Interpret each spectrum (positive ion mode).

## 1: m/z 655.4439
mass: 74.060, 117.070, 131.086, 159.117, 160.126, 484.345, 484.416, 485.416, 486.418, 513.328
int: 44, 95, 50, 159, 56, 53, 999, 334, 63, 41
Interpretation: Small ions: 159.117 C12H15+, 131.086 C10H11+, 117.070 C9H9+. RT = 8.3 min

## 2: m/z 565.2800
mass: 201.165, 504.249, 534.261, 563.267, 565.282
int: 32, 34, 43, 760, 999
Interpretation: Tentative formulas, best first: C27H42N4O7P+ (score 0.11, explains 91%). RT = 8.4 min

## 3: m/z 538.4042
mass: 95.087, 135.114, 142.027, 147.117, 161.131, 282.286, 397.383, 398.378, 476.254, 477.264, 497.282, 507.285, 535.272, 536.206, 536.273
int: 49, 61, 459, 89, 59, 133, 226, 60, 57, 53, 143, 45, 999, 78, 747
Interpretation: Precursor loses C2H8NO4P to 397.383. Small ions: 147.117 C11H15+. RT = 8.7 min

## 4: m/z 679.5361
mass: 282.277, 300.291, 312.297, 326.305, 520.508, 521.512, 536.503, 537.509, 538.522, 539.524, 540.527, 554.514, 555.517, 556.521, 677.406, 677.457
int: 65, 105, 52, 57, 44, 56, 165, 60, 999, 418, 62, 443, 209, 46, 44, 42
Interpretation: Tentatively the lipid PE-Cer 34:0;O3 (C36H75N2O7P, [M+H]+). Confidence 0.68. RT = 9.6 min.
Peak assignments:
300.291 C18H38NO2+
326.305 C20H40NO2+
520.508 C34H66NO2+ (C2H10NO5P lost)
536.503 C34H66NO3+ (C2H10NO4P lost)
538.522 C34H68NO3+ (C2H8NO4P lost)
554.514 C34H68NO4+ (C2H8NO3P lost)

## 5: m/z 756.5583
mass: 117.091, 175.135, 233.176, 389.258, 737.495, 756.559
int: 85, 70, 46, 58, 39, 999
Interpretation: Tentatively the lipid HexCer 34:0;O4 (C40H79NO10, [M+Na]+). Another ion of the same compound would help confirm this. Confidence 0.53. RT = 9.8 min.
Peak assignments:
117.091 C6H13O2+
233.176 C12H25O4+
389.258 C23H35NO4+•
756.559 precursor

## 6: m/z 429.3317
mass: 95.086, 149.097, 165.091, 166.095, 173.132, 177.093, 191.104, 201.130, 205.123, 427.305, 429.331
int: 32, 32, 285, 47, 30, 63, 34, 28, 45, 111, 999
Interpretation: Small ions: 173.132 C13H17+, 149.097 C10H13O+, 95.086 C7H11+. RT = 10.3 min

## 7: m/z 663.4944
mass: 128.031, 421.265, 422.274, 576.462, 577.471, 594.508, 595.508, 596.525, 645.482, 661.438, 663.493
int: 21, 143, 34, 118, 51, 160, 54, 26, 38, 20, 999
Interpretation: [M+Na]+ of C36H68N2O7; a weak lead is Topostin D (D640), CCCCCCCCCCCCCC(CC(=O)NCC(=O)NC(CO)C(=O)O)OC(=O)CCCCCCCCCCCC(C)C or something close to it. Likely class: Carboxylic acids and derivatives. Confidence 0.52. RT = 10.4 min.
Possible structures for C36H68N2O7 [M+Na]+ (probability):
CC(C)CCCCCCCCCCCC(=O)OC(CCCCCCCCCCC(C)C)CC(=O)NCC(=O)NC(CO)C(=O)O 0.30
CC(C)CCCCCCCCCCCC(CC(=O)NCC(=O)NC(CO)C(=O)O)OC(=O)CCCCCCCCCCC(C)C (in silico) 0.07
Topostin D (D640), CCCCCCCCCCCCCC(CC(=O)NCC(=O)NC(CO)C(=O)O)OC(=O)CCCCCCCCCCCC(C)C 0.05
NAGlySer 15:0/16:0, CCCCCCCCCCCCCCC(=O)OC(CCCCCCCC)CCCCCCC(=O)NCC(=O)NC(CO)C(=O)O 0.05
something else 0.53
Peak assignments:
128.031 C3H7NNaO3+
421.265 C21H38N2NaO5+
594.508 C36H68NO5+ (NNaO2 lost)
595.508 C35H67N2O5+ (CHNaO2 lost)
645.482 C36H66N2NaO6+ (H2O lost)
663.493 precursor

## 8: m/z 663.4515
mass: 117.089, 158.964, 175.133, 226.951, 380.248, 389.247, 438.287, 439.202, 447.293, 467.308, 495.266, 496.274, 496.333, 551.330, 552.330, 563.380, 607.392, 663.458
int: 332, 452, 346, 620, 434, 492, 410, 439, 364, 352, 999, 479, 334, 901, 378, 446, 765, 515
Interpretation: Ion formula probably C42H64O4P+. Another ion of the same compound would help confirm this. RT = 11.7 min

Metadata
Species: Rattus norvegicus
Mass spectrometer: impact
This injection: material: cecal content; method: C18 reversed-phase UHPLC, positive mode, Bruker maXis Impact
Keywords: GNPS, Metabolomics
Accession: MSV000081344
